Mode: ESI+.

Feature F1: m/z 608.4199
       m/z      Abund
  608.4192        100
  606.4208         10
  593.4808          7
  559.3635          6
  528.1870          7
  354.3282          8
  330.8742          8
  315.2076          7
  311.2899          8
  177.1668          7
Best ion formula, uncertain: C38H55N3NaO2+. Another ion of the same compound would help confirm this. Eluted at 706 s.

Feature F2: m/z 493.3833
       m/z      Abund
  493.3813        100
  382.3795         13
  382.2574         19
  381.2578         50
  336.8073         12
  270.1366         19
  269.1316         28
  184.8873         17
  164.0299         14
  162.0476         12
Best ion formula, uncertain: C28H54NaO5+. This scan alone may not settle the call. Eluted at 682 s.

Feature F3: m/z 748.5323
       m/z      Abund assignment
  748.5315        100 C41H75NNaO9+ (precursor)
  745.5792          8
  689.5132          8
  688.5156         27
  637.4087          8
  636.4152         11
  553.3747          9 C31H53O8+ loss of C10H22NNaO
  422.2141          8 C20H33NNaO7+
  340.2077         13
  228.0844         12
Best ion formula, uncertain: C41H75NNaO9+. Another ion of the same compound would help confirm this. (p = 0.69). Eluted at 659 s.

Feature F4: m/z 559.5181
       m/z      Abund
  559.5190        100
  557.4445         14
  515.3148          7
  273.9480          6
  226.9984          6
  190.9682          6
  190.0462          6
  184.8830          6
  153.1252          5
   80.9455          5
Best ion formula, uncertain: C34H68N2NaO2+. Another ion of the same compound would help confirm this. Eluted at 665 s.

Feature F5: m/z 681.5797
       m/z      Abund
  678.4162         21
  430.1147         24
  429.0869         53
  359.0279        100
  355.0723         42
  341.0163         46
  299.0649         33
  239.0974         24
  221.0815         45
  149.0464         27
Reads as siloxane background ion. This scan alone may not settle the call. (p = 0.93). Eluted at 690 s.

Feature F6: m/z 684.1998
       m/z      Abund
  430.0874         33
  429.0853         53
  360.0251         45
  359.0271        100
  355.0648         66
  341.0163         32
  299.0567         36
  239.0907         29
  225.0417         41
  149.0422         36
Reads as siloxane background ion. (p = 0.95). Eluted at 685 s.

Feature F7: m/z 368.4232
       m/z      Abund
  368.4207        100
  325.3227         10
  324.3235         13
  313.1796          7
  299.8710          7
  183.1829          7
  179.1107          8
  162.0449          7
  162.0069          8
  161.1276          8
Best ion formula, uncertain: C25H54N+. This scan alone may not settle the call. Eluted at 685 s.

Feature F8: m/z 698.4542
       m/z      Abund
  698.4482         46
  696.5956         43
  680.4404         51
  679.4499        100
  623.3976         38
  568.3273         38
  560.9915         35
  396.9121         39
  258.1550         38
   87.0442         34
Losses from the precursor: H2O to 680.4404. By mass alone: 87.0442 C4H7O2+. Formula: undetermined. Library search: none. Eluted at 700 s.

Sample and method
Source: Staphylococcus aureus
Mass spectrometer: maXis
Study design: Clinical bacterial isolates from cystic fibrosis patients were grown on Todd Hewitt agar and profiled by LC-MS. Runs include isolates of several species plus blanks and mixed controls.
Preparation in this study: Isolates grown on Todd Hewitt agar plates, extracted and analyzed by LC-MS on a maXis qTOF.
Sample metadata: medium: Todd Hewitt agar; material: clinical isolate from cystic fibrosis patient
Title: CF Strains Todd Hewitt Agar
Accession: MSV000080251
